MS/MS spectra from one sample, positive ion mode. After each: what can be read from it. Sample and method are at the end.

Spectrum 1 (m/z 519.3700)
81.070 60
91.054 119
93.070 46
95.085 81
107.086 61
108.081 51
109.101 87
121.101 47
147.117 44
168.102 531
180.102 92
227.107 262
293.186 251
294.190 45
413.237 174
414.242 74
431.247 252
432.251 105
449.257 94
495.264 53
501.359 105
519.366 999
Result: Best ion formula, uncertain: C31H51O6+. This scan alone may not settle the call. It comes off at 279 s.

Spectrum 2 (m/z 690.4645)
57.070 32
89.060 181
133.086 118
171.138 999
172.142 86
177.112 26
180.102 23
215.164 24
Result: Likely CCCCCCCC(=O)OCCOCCOCCOCCOCCOCCOCCOCCOCCOCCOCCOCCO (C32H64O14, [M+NH4]+). Class: Fatty Acyls. It comes off at 279 s.
Candidates for C32H64O14 [M+NH4]+, with the chance of each: CCCCCCCC(=O)OCCOCCOCCOCCOCCOCCOCCOCCOCCOCCOCCOCCO (0.76); other (0.24)
Peak formulas, by exact mass: m/z 171.138 C10H19O2+; m/z 133.086 C6H13O3+; m/z 89.060 C4H9O2+

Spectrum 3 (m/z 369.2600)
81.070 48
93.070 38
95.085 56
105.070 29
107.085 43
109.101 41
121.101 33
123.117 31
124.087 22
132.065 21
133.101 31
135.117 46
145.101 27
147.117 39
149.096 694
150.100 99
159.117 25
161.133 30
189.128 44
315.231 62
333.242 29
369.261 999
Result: Small ions: 147.117 C11H15+, 135.117 C10H15+, 109.101 C8H13+, 107.085 C8H11+, 95.085 C7H11+, 93.070 C7H9+, 81.070 C6H9+. No formula scored well. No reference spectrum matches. It comes off at 281 s.

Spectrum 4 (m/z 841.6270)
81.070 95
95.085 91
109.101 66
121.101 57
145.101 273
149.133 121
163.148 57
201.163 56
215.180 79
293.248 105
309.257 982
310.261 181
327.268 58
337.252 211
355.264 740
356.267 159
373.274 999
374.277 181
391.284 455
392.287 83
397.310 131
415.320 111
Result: Small ions: 163.148 C12H19+, 149.133 C11H17+, 145.101 C11H13+, 121.101 C9H13+, 109.101 C8H13+, 95.085 C7H11+, 81.070 C6H9+. No formula scored well. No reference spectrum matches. It comes off at 285 s.

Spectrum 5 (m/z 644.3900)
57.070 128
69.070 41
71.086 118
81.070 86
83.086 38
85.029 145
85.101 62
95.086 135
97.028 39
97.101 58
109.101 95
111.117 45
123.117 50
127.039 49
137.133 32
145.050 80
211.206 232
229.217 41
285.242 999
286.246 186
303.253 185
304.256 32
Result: Best ion formula, uncertain: C29H58NO14+. It comes off at 286 s.
Peak formulas, by exact mass: m/z 303.253 C17H35O4+; m/z 285.242 C17H33O3+; m/z 229.217 C14H29O2+; m/z 211.206 C14H27O+; m/z 145.050 C6H9O4+; m/z 127.039 C6H7O3+; m/z 123.117 C9H15+; m/z 111.117 C8H15+; m/z 109.101 C8H13+; m/z 97.101 C7H13+; m/z 95.086 C7H11+; m/z 85.101 C6H13+; m/z 85.029 C4H5O2+; m/z 81.070 C6H9+; m/z 71.086 C5H11+; m/z 69.070 C5H9+; m/z 57.070 C4H9+

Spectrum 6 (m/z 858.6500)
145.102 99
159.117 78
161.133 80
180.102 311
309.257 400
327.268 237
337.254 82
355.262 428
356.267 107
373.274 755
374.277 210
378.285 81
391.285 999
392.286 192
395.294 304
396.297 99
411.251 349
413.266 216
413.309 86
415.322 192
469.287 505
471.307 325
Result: Small ions: 161.133 C12H17+, 159.117 C12H15+, 145.102 C11H13+. No formula scored well. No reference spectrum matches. It comes off at 286 s.

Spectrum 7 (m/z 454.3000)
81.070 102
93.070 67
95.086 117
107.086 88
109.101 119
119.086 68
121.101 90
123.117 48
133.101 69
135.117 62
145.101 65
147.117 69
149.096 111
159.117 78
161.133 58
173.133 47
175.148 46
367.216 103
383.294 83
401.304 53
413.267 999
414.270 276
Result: Small ions: 161.133 C12H17+, 159.117 C12H15+, 147.117 C11H15+, 145.101 C11H13+, 135.117 C10H15+, 133.101 C10H13+, 121.101 C9H13+, 119.086 C9H11+, 109.101 C8H13+, 107.086 C8H11+, 95.086 C7H11+, 93.070 C7H9+, 81.070 C6H9+. No formula scored well. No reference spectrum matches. It comes off at 286 s.

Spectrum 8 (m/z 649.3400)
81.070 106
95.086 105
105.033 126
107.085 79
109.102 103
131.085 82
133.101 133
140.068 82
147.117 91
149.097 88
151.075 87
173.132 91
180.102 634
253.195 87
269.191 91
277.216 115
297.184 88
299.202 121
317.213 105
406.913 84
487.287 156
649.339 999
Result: Composition C29H54NaO14+; not identified further. Class: Glycerolipids. Another ion of the same compound would help confirm this. It comes off at 287 s.
Peak formulas, by exact mass: m/z 649.339 C29H54NaO14+ (precursor); m/z 487.287 C23H44NaO9+; m/z 317.213 C20H29O3+; m/z 299.202 C20H27O2+; m/z 269.191 C19H25O+; m/z 253.195 C19H25+; m/z 173.132 C13H17+; m/z 151.075 C9H11O2+; m/z 149.097 C10H13O+; m/z 147.117 C11H15+; m/z 133.101 C10H13+; m/z 131.085 C10H11+; m/z 109.102 C8H13+; m/z 107.085 C8H11+; m/z 105.033 C7H5O+; m/z 95.086 C7H11+; m/z 81.070 C6H9+

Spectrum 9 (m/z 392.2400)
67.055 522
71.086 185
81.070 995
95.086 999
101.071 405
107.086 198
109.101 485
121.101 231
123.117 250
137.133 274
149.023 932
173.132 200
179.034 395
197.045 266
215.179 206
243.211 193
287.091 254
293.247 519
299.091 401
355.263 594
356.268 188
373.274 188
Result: Small ions: 173.132 C13H17+, 137.133 C10H17+, 123.117 C9H15+, 121.101 C9H13+, 109.101 C8H13+, 107.086 C8H11+, 101.071 C4H9N2O+, 95.086 C7H11+, 81.070 C6H9+, 71.086 C5H11+, 67.055 C5H7+. No formula scored well. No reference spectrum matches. It comes off at 290 s.

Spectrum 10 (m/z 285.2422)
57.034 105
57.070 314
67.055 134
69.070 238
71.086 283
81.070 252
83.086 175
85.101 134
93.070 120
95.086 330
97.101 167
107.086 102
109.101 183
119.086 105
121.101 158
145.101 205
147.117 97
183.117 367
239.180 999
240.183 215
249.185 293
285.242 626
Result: Composition C17H33O3+; not identified further. It comes off at 292 s.
Peak formulas, by exact mass: m/z 285.242 C17H33O3+ (precursor); m/z 147.117 C11H15+; m/z 145.101 C11H13+; m/z 121.101 C9H13+; m/z 119.086 C9H11+; m/z 109.101 C8H13+; m/z 107.086 C8H11+; m/z 97.101 C7H13+; m/z 95.086 C7H11+; m/z 93.070 C7H9+; m/z 85.101 C6H13+; m/z 83.086 C6H11+; m/z 81.070 C6H9+; m/z 71.086 C5H11+; m/z 69.070 C5H9+; m/z 67.055 C5H7+; m/z 57.070 C4H9+; m/z 57.034 C3H5O+

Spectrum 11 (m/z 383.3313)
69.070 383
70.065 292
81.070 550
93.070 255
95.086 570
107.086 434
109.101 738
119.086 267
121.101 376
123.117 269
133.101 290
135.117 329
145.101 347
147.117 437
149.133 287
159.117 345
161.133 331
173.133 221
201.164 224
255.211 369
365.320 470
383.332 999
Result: Losses from the precursor: H2O to 365.320. Small ions: 173.133 C13H17+, 161.133 C12H17+, 159.117 C12H15+, 149.133 C11H17+, 147.117 C11H15+, 145.101 C11H13+, 135.117 C10H15+, 133.101 C10H13+, 123.117 C9H15+, 121.101 C9H13+, 119.086 C9H11+, 109.101 C8H13+, 107.086 C8H11+, 95.086 C7H11+, 93.070 C7H9+, 81.070 C6H9+, 70.065 C4H8N+, 69.070 C5H9+. Often a marker: 70.065 (proline immonium); isomers are possible. No formula scored well. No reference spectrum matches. It comes off at 293 s.

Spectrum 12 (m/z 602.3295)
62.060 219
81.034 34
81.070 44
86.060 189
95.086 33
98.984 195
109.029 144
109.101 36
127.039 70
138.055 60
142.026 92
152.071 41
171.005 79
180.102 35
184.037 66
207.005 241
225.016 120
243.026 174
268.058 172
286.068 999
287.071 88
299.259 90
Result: Small ions: 86.060 C4H8NO+, 62.060 C2H8NO+. Formula candidates: C26H53NO12P+ (score 0.13, explains 100%). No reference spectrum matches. It comes off at 294 s.

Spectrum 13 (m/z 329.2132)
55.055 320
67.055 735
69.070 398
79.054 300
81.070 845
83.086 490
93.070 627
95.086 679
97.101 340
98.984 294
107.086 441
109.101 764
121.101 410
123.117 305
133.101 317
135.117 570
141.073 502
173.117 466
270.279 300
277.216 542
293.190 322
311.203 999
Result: Best ion formula, uncertain: C21H29O3+. This scan alone may not settle the call. It comes off at 295 s.
Peak formulas, by exact mass: m/z 293.190 C21H25O+ loss of 2 H2O; m/z 173.117 C9H17O3+; m/z 135.117 C10H15+; m/z 133.101 C10H13+; m/z 123.117 C9H15+; m/z 121.101 C9H13+; m/z 109.101 C8H13+; m/z 107.086 C8H11+; m/z 97.101 C7H13+; m/z 95.086 C7H11+; m/z 93.070 C7H9+; m/z 83.086 C6H11+; m/z 81.070 C6H9+; m/z 79.054 C6H7+; m/z 69.070 C5H9+; m/z 67.055 C5H7+; m/z 55.055 C4H7+

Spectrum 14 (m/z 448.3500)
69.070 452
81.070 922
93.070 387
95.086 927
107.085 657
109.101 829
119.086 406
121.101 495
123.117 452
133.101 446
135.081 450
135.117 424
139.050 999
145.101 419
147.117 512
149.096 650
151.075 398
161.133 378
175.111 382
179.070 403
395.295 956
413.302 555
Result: Small ions: 161.133 C12H17+, 147.117 C11H15+, 145.101 C11H13+, 139.050 C6H7N2O2+, 135.117 C10H15+, 133.101 C10H13+, 123.117 C9H15+, 121.101 C9H13+, 119.086 C9H11+, 109.101 C8H13+, 107.085 C8H11+, 95.086 C7H11+, 93.070 C7H9+, 81.070 C6H9+, 69.070 C5H9+. No formula scored well. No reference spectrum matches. It comes off at 296 s.

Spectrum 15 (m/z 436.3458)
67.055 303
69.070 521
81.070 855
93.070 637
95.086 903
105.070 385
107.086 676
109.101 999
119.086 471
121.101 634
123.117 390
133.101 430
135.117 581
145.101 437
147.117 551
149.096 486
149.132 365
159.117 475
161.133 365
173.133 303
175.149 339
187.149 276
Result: Small ions: 173.133 C13H17+, 161.133 C12H17+, 159.117 C12H15+, 149.132 C11H17+, 147.117 C11H15+, 145.101 C11H13+, 135.117 C10H15+, 133.101 C10H13+, 123.117 C9H15+, 121.101 C9H13+, 119.086 C9H11+, 109.101 C8H13+, 107.086 C8H11+, 105.070 C8H9+, 95.086 C7H11+, 93.070 C7H9+, 81.070 C6H9+, 69.070 C5H9+, 67.055 C5H7+. Formula candidates: C23H50NO4S+ (score 0.15, explains 100%). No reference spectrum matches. It comes off at 299 s.

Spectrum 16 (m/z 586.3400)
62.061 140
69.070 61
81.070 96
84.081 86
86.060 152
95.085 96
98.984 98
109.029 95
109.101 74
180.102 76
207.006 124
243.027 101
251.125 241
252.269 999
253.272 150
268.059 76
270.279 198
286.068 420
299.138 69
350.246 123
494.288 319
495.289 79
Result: Small ions: 109.101 C8H13+, 95.085 C7H11+, 86.060 C4H8NO+, 84.081 C5H10N+, 81.070 C6H9+, 69.070 C5H9+, 62.061 C2H8NO+. No formula scored well. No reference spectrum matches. It comes off at 300 s.

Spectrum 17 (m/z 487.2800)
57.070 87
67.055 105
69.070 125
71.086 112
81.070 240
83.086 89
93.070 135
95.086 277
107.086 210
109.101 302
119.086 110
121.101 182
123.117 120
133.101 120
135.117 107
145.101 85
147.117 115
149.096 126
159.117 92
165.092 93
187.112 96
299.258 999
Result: Small ions: 159.117 C12H15+, 147.117 C11H15+, 145.101 C11H13+, 135.117 C10H15+, 133.101 C10H13+, 123.117 C9H15+, 121.101 C9H13+, 119.086 C9H11+, 109.101 C8H13+, 107.086 C8H11+, 95.086 C7H11+, 93.070 C7H9+, 83.086 C6H11+, 81.070 C6H9+, 71.086 C5H11+, 69.070 C5H9+, 67.055 C5H7+, 57.070 C4H9+. Formula candidates: C27H39N2O6+ (score 0.18, explains 100%); C25H44O7P+ (score 0.12, explains 100%). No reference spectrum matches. It comes off at 301 s.

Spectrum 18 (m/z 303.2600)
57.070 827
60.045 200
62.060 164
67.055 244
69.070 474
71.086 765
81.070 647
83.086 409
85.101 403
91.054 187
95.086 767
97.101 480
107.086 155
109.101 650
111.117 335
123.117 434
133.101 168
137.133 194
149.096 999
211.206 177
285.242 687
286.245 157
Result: Small ions: 97.101 C7H13+, 95.086 C7H11+, 91.054 C7H7+, 85.101 C6H13+, 83.086 C6H11+, 81.070 C6H9+, 71.086 C5H11+, 69.070 C5H9+, 67.055 C5H7+, 62.060 C2H8NO+, 60.045 C2H6NO+, 57.070 C4H9+. Often a marker: 91.054 (benzyl or tropylium); isomers are possible. No formula scored well. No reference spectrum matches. It comes off at 302 s.

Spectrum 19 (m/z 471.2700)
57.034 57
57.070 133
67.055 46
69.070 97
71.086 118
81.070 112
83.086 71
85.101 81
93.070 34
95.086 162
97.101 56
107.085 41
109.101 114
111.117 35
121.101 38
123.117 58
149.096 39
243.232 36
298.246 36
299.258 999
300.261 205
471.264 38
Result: Likely the lipid LPG 15:0 (C21H43O9P, [M+H]+). It comes off at 303 s.
Peak formulas, by exact mass: m/z 299.258 C18H35O3+; m/z 123.117 C9H15+; m/z 109.101 C8H13+; m/z 107.085 C8H11+; m/z 97.101 C7H13+; m/z 95.086 C7H11+; m/z 85.101 C6H13+; m/z 83.086 C6H11+; m/z 81.070 C6H9+; m/z 71.086 C5H11+; m/z 69.070 C5H9+; m/z 67.055 C5H7+; m/z 57.070 C4H9+; m/z 57.034 C3H5O+

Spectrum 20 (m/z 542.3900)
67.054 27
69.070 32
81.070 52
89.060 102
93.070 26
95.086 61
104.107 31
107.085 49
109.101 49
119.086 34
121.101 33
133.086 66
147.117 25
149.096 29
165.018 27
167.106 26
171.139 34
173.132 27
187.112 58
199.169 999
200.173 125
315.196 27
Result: [M+NH4]+ of C26H52O10; best candidate, uncertain: CCCCCCCCCC(=O)OCCOCCOCCOCCOCCOCCOCCOCCO. It comes off at 305 s.
Candidates for C26H52O10 [M+NH4]+, with the chance of each: CCCCCCCCCC(=O)OCCOCCOCCOCCOCCOCCOCCOCCO (0.67); other (0.33)
Peak formulas, by exact mass: m/z 199.169 C12H23O2+; m/z 187.112 C13H15O+; m/z 133.086 C6H13O3+; m/z 109.101 C8H13+; m/z 107.085 C8H11+; m/z 95.086 C7H11+; m/z 89.060 C4H9O2+; m/z 81.070 C6H9+

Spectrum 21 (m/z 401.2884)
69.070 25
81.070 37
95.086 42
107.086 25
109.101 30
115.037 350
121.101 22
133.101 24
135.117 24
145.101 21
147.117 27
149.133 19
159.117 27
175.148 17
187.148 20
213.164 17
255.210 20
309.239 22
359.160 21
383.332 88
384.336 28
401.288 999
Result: C20H42NaO6+; most likely C20H42O6 as [M+Na]+. No structure assigned. This scan alone may not settle the call. It comes off at 306 s.
Peak formulas, by exact mass: m/z 401.288 C20H42NaO6+ (precursor); m/z 309.239 C17H34NaO3+ loss of C3H8O3; m/z 213.164 C16H21+; m/z 187.148 C14H19+; m/z 175.148 C13H19+; m/z 159.117 C12H15+; m/z 149.133 C11H17+; m/z 147.117 C11H15+; m/z 145.101 C11H13+; m/z 135.117 C10H15+; m/z 133.101 C10H13+; m/z 121.101 C9H13+; m/z 115.037 C3H8NaO3+; m/z 109.101 C8H13+; m/z 107.086 C8H11+; m/z 95.086 C7H11+; m/z 81.070 C6H9+; m/z 69.070 C5H9+

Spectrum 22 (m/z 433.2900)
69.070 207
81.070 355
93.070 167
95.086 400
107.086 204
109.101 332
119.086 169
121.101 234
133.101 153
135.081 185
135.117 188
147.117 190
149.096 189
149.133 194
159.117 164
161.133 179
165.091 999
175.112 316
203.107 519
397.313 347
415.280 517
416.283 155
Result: Losses from the precursor: H2O to 415.280. Formula candidates: C21H41N2O7+ (score 0.73, explains 94%). Top candidate: [M+H]+ of C21H40N2O7. If C21H41N2O7+: fragment formulas: 415.280 C21H39N2O6+, 203.107 C13H15O2+, 175.112 C12H15O+, 165.091 C10H13O2+, 161.133 C12H17+, 159.117 C12H15+, 149.133 C11H17+, 149.096 C10H13O+, 147.117 C11H15+, 135.117 C10H15+, 135.081 C9H11O+, 133.101 C10H13+, 121.101 C9H13+, 119.086 C9H11+, 109.101 C8H13+, 107.086 C8H11+, 95.086 C7H11+, 93.070 C7H9+, 81.070 C6H9+, 69.070 C5H9+. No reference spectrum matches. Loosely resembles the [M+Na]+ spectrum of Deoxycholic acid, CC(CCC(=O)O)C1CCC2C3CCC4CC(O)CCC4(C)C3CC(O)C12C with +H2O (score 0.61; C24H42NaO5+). It comes off at 308 s.

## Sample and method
Sample origin: Rattus norvegicus
Acquired on: Q Exactive
This injection: material: feces
Title: ONR RatStudy
